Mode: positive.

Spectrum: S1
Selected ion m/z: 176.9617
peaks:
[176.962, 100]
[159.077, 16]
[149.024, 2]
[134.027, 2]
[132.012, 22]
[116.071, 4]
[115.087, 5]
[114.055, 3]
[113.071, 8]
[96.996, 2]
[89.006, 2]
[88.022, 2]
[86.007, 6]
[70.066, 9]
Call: No confident formula. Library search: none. tR 11.2 min. Collision energy 35.

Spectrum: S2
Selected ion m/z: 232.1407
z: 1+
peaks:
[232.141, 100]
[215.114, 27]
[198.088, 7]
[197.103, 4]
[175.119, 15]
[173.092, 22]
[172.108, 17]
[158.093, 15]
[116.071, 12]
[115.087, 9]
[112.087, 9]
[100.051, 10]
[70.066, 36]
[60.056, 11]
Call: [M+H]+ of C8H17N5O3; a weak lead is Gly-Arg, N=C(N)NCCCC(NC(=O)CN)C(=O)O or something close to it. Likely class: Carboxylic acids and derivatives. tR 11.3 min. Collision energy 35.
Ranked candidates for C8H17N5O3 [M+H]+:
  Gly-Arg, N=C(N)NCCCC(NC(=O)CN)C(=O)O 0.64
  Arginylglycine, N=C(N)NCCCC(N)C(=O)NCC(=O)O 0.03
  not listed 0.33
Assigned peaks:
  232.141 C8H18N5O3+ (precursor)
  215.114 C8H15N4O3+
  197.103 C8H13N4O2+
  175.119 C6H15N4O2+
  173.092 C7H13N2O3+
  172.108 C7H14N3O2+
  158.093 C6H12N3O2+
  116.071 C5H10NO2+
  115.087 C5H11N2O+
  112.087 C5H10N3+
  100.051 C3H6N3O+
  70.066 C4H8N+

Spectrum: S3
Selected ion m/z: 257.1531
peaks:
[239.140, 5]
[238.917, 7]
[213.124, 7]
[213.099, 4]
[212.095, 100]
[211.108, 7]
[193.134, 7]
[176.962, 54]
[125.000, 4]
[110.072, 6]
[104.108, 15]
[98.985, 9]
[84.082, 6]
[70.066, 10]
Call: Mass differences fit C2H7N to 212.095. Small ions: 110.072 C5H8N3+, 104.108 C5H14NO+, 84.082 C5H10N+, 70.066 C4H8N+. No confident formula. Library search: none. tR 11.3 min. Collision energy 35.

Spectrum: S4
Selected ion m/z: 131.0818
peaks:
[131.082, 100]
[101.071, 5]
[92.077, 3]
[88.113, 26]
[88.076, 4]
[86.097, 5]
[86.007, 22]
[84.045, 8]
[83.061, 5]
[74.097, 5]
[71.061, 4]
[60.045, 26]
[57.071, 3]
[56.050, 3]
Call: Ion formula probably C5H11N2O2+. May be an in-source fragment. tR 11.3 min. Collision energy 35.

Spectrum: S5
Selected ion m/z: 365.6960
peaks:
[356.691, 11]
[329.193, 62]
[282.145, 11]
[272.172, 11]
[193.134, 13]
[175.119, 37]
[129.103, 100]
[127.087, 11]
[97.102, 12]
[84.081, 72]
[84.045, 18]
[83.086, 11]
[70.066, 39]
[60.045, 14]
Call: Small ions: 129.103 C6H13N2O+, 127.087 C6H11N2O+, 97.102 C7H13+, 84.081 C5H10N+, 84.045 C4H6NO+, 83.086 C6H11+, 70.066 C4H8N+. No confident formula. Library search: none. The spectrum may be mixed. tR 11.3 min. Collision energy 35.

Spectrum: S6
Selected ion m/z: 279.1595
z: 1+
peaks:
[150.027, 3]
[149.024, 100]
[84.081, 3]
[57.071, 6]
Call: [M+H]+ of C16H22O4; a weak lead is Dibutyl phthalate, CCCCOC(=O)c1ccccc1C(=O)OCCCC or something close to it. Likely class: Benzene and substituted derivatives. A better scan would help confirm this. tR 11.3 min. Collision energy 35.
Ranked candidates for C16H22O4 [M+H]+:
  Dibutyl phthalate, CCCCOC(=O)c1ccccc1C(=O)OCCCC 0.60
  Diisobutyl phthalate, CC(C)COC(=O)c1ccccc1C(=O)OCC(C)C 0.04
  not listed 0.36
Assigned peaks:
  149.024 C8H5O3+
  57.071 C4H9+

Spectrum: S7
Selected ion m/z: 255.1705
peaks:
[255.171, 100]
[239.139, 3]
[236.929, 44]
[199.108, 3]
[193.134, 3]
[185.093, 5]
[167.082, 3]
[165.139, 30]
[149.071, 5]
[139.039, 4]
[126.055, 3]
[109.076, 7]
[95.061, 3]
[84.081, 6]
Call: Ion formula probably C13H23N2O3+. tR 11.3 min. Collision energy 35.

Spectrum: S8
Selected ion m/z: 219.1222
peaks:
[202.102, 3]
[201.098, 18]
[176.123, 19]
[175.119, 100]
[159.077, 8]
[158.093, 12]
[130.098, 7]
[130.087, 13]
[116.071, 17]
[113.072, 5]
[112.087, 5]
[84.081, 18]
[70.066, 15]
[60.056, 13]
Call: Small ions: 159.077 C6H11N2O3+, 158.093 C6H12N3O2+, 130.098 C5H12N3O+, 84.081 C5H10N+, 70.066 C4H8N+. No confident formula. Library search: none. The spectrum may be mixed. tR 11.3 min. Collision energy 35.

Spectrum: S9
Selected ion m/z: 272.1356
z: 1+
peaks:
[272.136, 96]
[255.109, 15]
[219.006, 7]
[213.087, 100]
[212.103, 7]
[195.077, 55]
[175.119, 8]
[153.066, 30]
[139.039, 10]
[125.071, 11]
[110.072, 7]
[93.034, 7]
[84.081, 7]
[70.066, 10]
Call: C10H18N5O4+; most likely C10H17N5O4 as [M+H]+. No structure assigned. Likely class: Carboxylic acids and derivatives. tR 11.3 min. Collision energy 35.
Ranked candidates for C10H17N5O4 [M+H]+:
  cyclo(L-arginyl-aspartyl), N=C(N)NCCCC1NC(=O)C(CC(=O)O)NC1=O 0.30
  not listed 0.70
Assigned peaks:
  272.136 C10H18N5O4+ (precursor)
  255.109 C10H15N4O4+
  213.087 C9H13N2O4+
  212.103 C9H14N3O3+
  195.077 C9H11N2O3+
  175.119 C6H15N4O2+
  153.066 C7H9N2O2+
  139.039 C7H7O3+
  125.071 C6H9N2O+
  110.072 C5H8N3+
  93.034 C6H5O+
  84.081 C5H10N+
  70.066 C4H8N+

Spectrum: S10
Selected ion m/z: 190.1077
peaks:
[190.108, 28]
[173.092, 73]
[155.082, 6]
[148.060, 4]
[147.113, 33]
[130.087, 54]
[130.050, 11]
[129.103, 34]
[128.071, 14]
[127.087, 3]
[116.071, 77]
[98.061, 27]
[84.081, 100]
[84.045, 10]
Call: Ion formula probably C8H16NO4+. The spectrum may be mixed. tR 11.3 min. Collision energy 35.
Assigned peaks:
  190.108 C8H16NO4+ (precursor)
  148.060 C5H10NO4+
  130.087 C6H12NO2+
  130.050 C5H8NO3+
  128.071 C6H10NO2+
  116.071 C5H10NO2+
  98.061 C5H8NO+
  84.081 C5H10N+
  84.045 C4H6NO+

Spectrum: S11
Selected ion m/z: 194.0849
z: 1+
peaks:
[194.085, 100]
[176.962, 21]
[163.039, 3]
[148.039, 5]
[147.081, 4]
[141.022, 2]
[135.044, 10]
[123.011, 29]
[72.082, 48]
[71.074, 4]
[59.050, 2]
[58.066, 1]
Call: Ion formula probably C7H16NO3S+. tR 11.3 min. Collision energy 35.
Assigned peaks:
  194.085 C7H16NO3S+ (precursor)
  123.011 C3H7O3S+
  72.082 C4H10N+
  59.050 C3H7O+

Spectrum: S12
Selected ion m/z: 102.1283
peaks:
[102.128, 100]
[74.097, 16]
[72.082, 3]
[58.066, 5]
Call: [M+H]+ of C6H15N; best candidate, uncertain: Triethylamine, CCN(CC)CC. Likely class: Organonitrogen compounds. tR 11.3 min. Collision energy 35.
Ranked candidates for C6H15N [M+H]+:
  Triethylamine, CCN(CC)CC 0.55
  not listed 0.45
Assigned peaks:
  102.128 C6H16N+ (precursor)
  74.097 C4H12N+
  72.082 C4H10N+
  58.066 C3H8N+

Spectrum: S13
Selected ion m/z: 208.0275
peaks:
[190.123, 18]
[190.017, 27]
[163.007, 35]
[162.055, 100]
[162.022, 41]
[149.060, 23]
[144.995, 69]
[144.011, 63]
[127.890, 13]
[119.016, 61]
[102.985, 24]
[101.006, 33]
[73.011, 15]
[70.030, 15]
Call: C6H10NO5S+; most likely C6H9NO5S as [M+H]+. No structure assigned. tR 11.4 min. Collision energy 35.
Assigned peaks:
  190.017 C6H8NO4S+
  163.007 C5H7O4S+
  162.022 C5H8NO3S+
  144.995 C5H5O3S+
  144.011 C5H6NO2S+
  119.016 C4H7O2S+
  102.985 C3H3O2S+
  101.006 C4H5OS+
  73.011 C3H5S+
  70.030 C3H4NO+

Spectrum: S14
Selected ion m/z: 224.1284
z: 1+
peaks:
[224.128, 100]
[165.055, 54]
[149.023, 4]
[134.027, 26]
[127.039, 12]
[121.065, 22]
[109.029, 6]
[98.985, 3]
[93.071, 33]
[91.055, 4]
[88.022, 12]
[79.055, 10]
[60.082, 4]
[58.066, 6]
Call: Ion formula probably C12H18NO3+. tR 11.4 min. Collision energy 35.
Assigned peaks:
  224.128 C12H18NO3+ (precursor)
  165.055 C9H9O3+
  127.039 C6H7O3+
  121.065 C8H9O+
  109.029 C6H5O2+
  93.071 C7H9+
  91.055 C7H7+
  79.055 C6H7+
  60.082 C3H10N+
  58.066 C3H8N+

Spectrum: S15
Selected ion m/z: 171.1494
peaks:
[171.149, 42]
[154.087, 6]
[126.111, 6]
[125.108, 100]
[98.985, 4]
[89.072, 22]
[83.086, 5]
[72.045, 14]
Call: C9H19N2O+; most likely C9H18N2O as [M+H]+. No structure assigned. The spectrum may be mixed. tR 11.4 min. Collision energy 35.
Assigned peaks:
  171.149 C9H19N2O+ (precursor)
  125.108 C7H13N2+
  89.072 C3H9N2O+
  83.086 C6H11+
  72.045 C3H6NO+

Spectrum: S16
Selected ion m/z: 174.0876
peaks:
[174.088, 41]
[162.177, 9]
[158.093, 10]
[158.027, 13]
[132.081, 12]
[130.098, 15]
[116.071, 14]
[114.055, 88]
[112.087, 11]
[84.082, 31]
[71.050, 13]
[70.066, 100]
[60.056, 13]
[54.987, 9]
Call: C6H12N3O3+; most likely C6H11N3O3 as [M+H]+. No structure assigned. tR 11.4 min. Collision energy 35.
Ranked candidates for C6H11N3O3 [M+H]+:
  2-oxoarginine, N=C(N)NCCCC(=O)C(=O)O 0.39
  5-(hydrazinylmethylideneamino)-2-oxopentanoic acid, NN=CNCCCC(=O)C(=O)O 0.04
  not listed 0.57
Assigned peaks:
  174.088 C6H12N3O3+ (precursor)
  130.098 C5H12N3O+
  116.071 C5H10NO2+
  114.055 C5H8NO2+
  112.087 C5H10N3+
  84.082 C5H10N+
  71.050 C4H7O+
  70.066 C4H8N+

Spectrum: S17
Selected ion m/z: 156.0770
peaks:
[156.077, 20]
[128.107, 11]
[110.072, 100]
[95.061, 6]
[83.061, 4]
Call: Likely histidine, NC(Cc1c[nH]cn1)C(=O)O (C6H9N3O2, [M+H]+). Likely class: Carboxylic acids and derivatives. tR 11.4 min. Collision energy 35.
Ranked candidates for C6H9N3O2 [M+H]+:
  histidine, NC(Cc1c[nH]cn1)C(=O)O 0.88
  not listed 0.12
Assigned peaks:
  156.077 C6H10N3O2+ (precursor)
  110.072 C5H8N3+ histidine immonium
  95.061 C5H7N2+

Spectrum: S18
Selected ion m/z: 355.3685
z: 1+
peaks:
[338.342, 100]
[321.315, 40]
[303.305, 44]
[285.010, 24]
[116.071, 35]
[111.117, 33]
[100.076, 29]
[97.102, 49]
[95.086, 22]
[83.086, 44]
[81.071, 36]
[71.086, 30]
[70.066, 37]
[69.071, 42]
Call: Composition C22H47N2O+; not identified further. tR 11.4 min. Collision energy 35.
Assigned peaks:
  111.117 C8H15+
  100.076 C5H10NO+
  97.102 C7H13+
  95.086 C7H11+
  83.086 C6H11+
  81.071 C6H9+
  71.086 C5H11+
  70.066 C4H8N+
  69.071 C5H9+

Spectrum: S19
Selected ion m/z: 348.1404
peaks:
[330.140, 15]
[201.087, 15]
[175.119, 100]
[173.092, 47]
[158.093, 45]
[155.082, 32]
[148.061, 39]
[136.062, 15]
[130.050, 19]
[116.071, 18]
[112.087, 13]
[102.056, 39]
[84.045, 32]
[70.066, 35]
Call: C13H22N3O8+; most likely C13H21N3O8 as [M+H]+. No structure assigned. tR 11.4 min. Collision energy 35.
Ranked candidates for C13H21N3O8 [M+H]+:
  Ala-Glu-Glu, CC(N)C(=O)NC(CCC(=O)O)C(=O)NC(CCC(=O)O)C(=O)O 0.07
  Glu-Ala-Glu, CC(NC(=O)C(N)CCC(=O)O)C(=O)NC(CCC(=O)O)C(=O)O 0.05
  not listed 0.88
Assigned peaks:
  201.087 C8H13N2O4+
  173.092 C7H13N2O3+
  158.093 C6H12N3O2+
  155.082 C7H11N2O2+
  148.061 C5H10NO4+
  130.050 C5H8NO3+
  116.071 C5H10NO2+
  112.087 C5H10N3+
  102.056 C4H8NO2+
  84.045 C4H6NO+
  70.066 C4H8N+

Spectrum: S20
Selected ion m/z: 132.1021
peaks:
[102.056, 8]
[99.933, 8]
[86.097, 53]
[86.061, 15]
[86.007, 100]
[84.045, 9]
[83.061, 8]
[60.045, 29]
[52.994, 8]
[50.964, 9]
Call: C6H14NO2+; most likely C6H13NO2 as [M+H]+. No structure assigned. The spectrum may be mixed. tR 11.4 min. Collision energy 35.

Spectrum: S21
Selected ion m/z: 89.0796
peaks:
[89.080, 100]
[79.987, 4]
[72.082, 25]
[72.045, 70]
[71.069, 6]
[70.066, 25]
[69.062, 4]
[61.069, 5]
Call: No confident formula. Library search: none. tR 11.4 min. Collision energy 35.

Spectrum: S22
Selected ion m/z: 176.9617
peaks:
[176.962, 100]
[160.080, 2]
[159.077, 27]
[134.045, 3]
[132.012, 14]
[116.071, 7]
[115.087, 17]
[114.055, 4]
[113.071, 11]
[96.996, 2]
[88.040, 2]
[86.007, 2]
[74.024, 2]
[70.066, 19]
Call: No confident formula. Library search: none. tR 11.4 min. Collision energy 35.

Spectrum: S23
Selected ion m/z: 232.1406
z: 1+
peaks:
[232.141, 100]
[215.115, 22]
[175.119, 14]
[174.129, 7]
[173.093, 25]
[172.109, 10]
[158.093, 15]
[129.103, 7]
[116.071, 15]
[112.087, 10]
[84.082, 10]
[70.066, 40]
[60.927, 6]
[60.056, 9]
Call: [M+H]+ of C8H17N5O3; a weak lead is Gly-Arg, N=C(N)NCCCC(NC(=O)CN)C(=O)O or something close to it. Likely class: Carboxylic acids and derivatives. tR 11.4 min. Collision energy 35.
Ranked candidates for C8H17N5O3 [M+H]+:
  Gly-Arg, N=C(N)NCCCC(NC(=O)CN)C(=O)O 0.61
  Arginylglycine, N=C(N)NCCCC(N)C(=O)NCC(=O)O 0.03
  not listed 0.36
Assigned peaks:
  232.141 C8H18N5O3+ (precursor)
  215.115 C8H15N4O3+
  175.119 C6H15N4O2+
  173.093 C7H13N2O3+
  172.109 C7H14N3O2+
  158.093 C6H12N3O2+
  129.103 C6H13N2O+
  116.071 C5H10NO2+
  112.087 C5H10N3+
  84.082 C5H10N+
  70.066 C4H8N+

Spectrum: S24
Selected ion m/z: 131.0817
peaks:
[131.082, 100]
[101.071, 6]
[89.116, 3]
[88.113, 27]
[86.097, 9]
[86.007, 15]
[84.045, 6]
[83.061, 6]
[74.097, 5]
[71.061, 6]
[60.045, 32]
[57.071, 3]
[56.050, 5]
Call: Ion formula probably C5H11N2O2+. tR 11.5 min. Collision energy 35.
Assigned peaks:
  131.082 C5H11N2O2+ (precursor)
  101.071 C4H9N2O+
  84.045 C4H6NO+
  83.061 C4H7N2+
  71.061 C3H7N2+
  60.045 C2H6NO+
  57.071 C4H9+
  56.050 C3H6N+

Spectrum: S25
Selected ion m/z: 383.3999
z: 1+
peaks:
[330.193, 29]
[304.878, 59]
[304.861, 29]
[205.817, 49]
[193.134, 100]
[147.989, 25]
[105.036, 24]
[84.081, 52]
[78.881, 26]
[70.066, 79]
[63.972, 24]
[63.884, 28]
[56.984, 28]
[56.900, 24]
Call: Small ions: 84.081 C5H10N+, 70.066 C4H8N+. No confident formula. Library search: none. tR 11.5 min. Collision energy 35.

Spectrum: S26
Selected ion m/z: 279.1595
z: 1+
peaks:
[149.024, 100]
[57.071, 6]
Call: C16H23O4+; most likely C16H22O4 as [M+H]+. No structure assigned. Likely class: Benzene and substituted derivatives. tR 11.5 min. Collision energy 35.
Ranked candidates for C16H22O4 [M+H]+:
  Dibutyl phthalate, CCCCOC(=O)c1ccccc1C(=O)OCCCC 0.30
  Diisobutyl phthalate, CC(C)COC(=O)c1ccccc1C(=O)OCC(C)C 0.11
  not listed 0.59
Assigned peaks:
  149.024 C8H5O3+
  57.071 C4H9+

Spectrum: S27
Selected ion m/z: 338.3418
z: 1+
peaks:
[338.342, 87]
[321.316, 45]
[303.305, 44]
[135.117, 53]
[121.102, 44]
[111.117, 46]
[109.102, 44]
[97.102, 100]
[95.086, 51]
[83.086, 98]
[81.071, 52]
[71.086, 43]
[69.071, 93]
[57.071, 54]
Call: C22H44NO+; most likely C22H43NO as [M+H]+. No structure assigned. Likely class: Fatty Acyls. tR 11.5 min. Collision energy 35.
Assigned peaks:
  338.342 C22H44NO+ (precursor)
  321.316 C22H41O+
  303.305 C22H39+
  135.117 C10H15+
  121.102 C9H13+
  111.117 C8H15+
  109.102 C8H13+
  97.102 C7H13+
  95.086 C7H11+
  83.086 C6H11+
  81.071 C6H9+
  71.086 C5H11+
  69.071 C5H9+
  57.071 C4H9+

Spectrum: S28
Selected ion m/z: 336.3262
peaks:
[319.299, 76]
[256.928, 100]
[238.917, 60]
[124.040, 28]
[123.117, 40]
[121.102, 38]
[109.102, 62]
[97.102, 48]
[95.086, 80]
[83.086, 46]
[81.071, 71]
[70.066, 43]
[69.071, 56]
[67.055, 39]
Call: Ion formula probably C22H42NO+. tR 11.5 min. Collision energy 35.
Assigned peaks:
  123.117 C9H15+
  121.102 C9H13+
  109.102 C8H13+
  97.102 C7H13+
  95.086 C7H11+
  83.086 C6H11+
  81.071 C6H9+
  70.066 C4H8N+
  69.071 C5H9+
  67.055 C5H7+

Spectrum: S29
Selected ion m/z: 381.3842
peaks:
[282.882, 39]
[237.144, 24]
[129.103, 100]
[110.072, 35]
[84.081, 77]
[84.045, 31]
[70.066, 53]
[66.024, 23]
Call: Ion formula probably C24H49N2O+. tR 11.5 min. Collision energy 35.
Assigned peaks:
  129.103 C6H13N2O+
  84.081 C5H10N+
  84.045 C4H6NO+
  70.066 C4H8N+

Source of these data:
Organism or sample type: Bacteroides fragilis
MS platform: Thermo Q-Exactive HF
Time: 24 h
Treatment: 13C-labelled inulin tracer
Method: HILIC-HRMS
Strain: ATCC 25285
Material: microbial cells
Run details: sample source: Bacteroides fragilis cells
Study: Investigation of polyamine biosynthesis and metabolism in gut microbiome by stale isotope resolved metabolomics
